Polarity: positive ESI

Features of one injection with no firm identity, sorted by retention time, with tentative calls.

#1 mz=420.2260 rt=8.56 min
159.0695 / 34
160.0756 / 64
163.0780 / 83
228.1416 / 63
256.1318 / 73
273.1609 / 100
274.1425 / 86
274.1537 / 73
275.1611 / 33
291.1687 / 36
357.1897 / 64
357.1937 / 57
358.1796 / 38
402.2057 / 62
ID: Candidate ion formulas, none certain: C23H34NO4S+ (92% of fragment height).

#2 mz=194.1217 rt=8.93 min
80.0542 / 4
105.0709 / 7 C8H9+
105.0819 / 5
107.0515 / 18
122.0678 / 5
133.0722 / 5
135.0460 / 100 C8H7O2+
136.0492 / 8
137.0572 / 4
138.0752 / 5
150.0964 / 7
150.1059 / 8
154.9619 / 5
192.1427 / 9
ID: Ion formula C11H16NO2+; adduct and structure open. This scan alone may not settle the call. (p = 0.95)

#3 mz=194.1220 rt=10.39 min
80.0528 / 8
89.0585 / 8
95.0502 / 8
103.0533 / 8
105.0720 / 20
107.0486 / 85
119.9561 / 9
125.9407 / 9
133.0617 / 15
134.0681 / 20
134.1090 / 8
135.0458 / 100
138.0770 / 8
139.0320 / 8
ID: Precursor loses C3H9N to 135.0458. Fragments with one fitting formula: 89.0585 C4H9O2+.

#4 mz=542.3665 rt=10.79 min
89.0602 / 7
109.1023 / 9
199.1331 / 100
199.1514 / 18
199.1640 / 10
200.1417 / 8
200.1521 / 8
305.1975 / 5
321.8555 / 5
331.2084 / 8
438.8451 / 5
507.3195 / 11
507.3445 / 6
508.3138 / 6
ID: Fragments with one fitting formula: 109.1023 C8H13+, 89.0602 C4H9O2+.

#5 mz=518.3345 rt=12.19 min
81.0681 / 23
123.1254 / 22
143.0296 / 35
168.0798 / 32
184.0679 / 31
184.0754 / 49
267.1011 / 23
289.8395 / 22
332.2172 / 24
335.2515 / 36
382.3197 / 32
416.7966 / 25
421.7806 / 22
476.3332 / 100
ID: Unassigned.

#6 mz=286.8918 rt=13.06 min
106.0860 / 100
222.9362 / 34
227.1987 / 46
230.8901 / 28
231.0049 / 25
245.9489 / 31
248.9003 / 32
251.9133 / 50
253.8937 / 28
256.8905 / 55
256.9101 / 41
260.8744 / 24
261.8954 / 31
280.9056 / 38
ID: Unassigned.

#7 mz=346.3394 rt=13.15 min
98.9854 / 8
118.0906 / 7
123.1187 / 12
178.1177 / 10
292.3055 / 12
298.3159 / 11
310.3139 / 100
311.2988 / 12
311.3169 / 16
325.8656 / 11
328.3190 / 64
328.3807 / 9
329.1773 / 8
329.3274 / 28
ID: Precursor loses H2O + NH3 to 311.2988, 2 H2O to 310.3139, 3 H2O to 292.3055. Fragments with one fitting formula: 123.1187 C9H15+.

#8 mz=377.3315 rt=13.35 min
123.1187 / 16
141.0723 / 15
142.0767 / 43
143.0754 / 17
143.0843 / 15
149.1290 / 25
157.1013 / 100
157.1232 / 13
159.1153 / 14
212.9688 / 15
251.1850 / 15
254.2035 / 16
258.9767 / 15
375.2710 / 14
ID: Candidate ion formulas, none certain: C21H45O5+ (42% of fragment height). Fragments with one fitting formula: 123.1187 C9H15+.

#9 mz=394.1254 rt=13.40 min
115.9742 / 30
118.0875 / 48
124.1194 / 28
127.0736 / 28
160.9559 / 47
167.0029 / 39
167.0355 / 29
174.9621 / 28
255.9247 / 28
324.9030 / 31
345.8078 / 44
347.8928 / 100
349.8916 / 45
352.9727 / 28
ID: Fragments with one fitting formula: 118.0875 C5H12NO2+.

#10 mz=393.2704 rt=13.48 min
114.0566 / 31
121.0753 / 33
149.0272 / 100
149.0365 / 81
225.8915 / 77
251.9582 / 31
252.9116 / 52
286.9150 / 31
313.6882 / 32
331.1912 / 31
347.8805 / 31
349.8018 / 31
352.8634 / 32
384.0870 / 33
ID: Fragments with one fitting formula: 114.0566 C5H8NO2+.

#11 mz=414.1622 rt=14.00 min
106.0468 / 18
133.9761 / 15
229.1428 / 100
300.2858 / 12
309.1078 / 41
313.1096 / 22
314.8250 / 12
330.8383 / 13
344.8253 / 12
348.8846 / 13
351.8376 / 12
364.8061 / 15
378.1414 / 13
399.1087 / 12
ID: Precursor loses 2 H2O to 378.1414.

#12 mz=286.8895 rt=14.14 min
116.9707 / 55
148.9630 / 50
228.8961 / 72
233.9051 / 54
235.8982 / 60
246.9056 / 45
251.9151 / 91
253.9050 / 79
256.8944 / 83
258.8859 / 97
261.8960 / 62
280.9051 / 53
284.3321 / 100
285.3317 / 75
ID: Unknown.

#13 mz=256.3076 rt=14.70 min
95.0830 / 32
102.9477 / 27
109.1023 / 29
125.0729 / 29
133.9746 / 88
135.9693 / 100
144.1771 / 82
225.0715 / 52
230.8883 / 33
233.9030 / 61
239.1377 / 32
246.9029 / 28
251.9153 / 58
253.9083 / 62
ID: No confident match or formula.

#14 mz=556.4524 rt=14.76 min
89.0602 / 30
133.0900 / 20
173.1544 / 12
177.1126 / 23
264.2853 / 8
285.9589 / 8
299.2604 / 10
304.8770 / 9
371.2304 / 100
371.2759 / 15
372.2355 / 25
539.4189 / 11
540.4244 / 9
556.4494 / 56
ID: Precursor loses NH3 to 539.4189. Fragments with one fitting formula: 89.0602 C4H9O2+. Commonly read as 89.0602 (polyethylene glycol unit), though other structures fit.

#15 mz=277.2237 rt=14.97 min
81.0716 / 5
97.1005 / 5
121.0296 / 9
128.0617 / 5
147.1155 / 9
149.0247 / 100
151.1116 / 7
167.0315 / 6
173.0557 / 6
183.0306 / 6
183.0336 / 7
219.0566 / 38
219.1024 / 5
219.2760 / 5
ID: Fragments with one fitting formula: 97.1005 C7H13+, 81.0716 C6H9+.

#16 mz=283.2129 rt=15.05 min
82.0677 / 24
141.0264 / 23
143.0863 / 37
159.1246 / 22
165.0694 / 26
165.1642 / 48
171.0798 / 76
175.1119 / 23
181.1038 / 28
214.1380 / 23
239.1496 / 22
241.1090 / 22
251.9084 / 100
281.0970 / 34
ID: No annotation.

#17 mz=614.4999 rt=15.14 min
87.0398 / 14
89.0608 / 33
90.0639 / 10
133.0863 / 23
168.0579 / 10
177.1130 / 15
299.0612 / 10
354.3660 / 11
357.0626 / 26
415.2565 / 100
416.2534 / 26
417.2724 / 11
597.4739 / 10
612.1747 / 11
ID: Fragments with one fitting formula: 89.0608 C4H9O2+. Commonly read as 89.0608 (polyethylene glycol unit), though other structures fit.

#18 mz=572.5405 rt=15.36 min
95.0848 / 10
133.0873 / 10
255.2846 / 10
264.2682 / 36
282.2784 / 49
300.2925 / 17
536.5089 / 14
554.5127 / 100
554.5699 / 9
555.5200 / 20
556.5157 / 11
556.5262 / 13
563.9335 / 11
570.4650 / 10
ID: Candidate ion formulas, none certain: C38H70NO2+ (64% of fragment height).

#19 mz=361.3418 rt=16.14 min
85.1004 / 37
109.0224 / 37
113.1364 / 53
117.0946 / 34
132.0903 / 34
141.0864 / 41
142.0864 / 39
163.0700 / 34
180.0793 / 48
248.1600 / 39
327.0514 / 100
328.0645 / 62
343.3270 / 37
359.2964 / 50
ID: Precursor loses H2O to 343.3270. Fragments with one fitting formula: 85.1004 C6H13+.

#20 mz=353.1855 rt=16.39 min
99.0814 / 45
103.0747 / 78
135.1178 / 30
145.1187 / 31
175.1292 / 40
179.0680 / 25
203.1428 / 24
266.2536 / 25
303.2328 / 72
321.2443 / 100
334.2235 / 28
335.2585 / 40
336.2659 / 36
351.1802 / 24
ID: Fragments with one fitting formula: 135.1178 C10H15+.

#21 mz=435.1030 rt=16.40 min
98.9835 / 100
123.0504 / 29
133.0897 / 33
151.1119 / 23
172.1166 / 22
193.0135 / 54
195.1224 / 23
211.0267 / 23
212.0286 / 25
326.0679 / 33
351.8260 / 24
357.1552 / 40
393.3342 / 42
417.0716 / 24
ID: No confident match or formula.

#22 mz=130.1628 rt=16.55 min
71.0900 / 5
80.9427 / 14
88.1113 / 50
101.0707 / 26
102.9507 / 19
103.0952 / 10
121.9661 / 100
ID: No confident match or formula.

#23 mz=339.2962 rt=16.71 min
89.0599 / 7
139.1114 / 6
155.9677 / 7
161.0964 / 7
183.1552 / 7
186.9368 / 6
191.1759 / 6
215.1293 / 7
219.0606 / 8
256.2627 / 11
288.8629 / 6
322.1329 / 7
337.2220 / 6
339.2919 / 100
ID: Fragments with one fitting formula: 89.0599 C4H9O2+. Commonly read as 89.0599 (polyethylene glycol unit), though other structures fit.

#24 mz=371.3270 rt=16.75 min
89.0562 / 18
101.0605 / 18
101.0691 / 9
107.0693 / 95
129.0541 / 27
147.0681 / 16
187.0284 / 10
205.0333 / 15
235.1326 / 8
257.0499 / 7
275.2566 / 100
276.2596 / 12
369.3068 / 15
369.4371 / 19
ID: Candidate ion formulas, none certain: C21H43N2O3+ (48% of fragment height). Fragments with one fitting formula: 107.0693 C4H11O3+.

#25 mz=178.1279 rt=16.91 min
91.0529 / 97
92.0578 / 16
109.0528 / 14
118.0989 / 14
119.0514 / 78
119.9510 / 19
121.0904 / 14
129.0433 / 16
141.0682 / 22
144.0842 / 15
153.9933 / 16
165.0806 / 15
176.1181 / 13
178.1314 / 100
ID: Candidate ion formulas, none certain: C8H20NOS+ (31% of fragment height).

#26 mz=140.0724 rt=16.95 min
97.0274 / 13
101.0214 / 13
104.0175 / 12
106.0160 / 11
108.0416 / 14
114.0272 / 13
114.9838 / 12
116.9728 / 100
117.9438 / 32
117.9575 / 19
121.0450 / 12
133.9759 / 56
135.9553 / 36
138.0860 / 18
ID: Unknown.

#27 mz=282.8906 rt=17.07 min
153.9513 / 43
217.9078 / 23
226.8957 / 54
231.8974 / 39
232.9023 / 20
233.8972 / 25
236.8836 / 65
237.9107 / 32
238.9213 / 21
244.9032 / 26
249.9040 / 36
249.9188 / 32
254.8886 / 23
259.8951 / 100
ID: Precursor loses CH2O2 to 236.8836.

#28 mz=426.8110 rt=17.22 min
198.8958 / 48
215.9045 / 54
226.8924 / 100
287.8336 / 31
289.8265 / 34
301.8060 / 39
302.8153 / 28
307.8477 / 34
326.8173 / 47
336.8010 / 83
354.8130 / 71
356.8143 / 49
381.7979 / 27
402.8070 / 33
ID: No confident match or formula.

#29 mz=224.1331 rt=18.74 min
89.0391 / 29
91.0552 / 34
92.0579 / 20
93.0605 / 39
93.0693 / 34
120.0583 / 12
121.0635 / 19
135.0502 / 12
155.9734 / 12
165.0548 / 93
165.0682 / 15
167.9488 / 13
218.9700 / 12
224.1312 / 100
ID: No annotation.
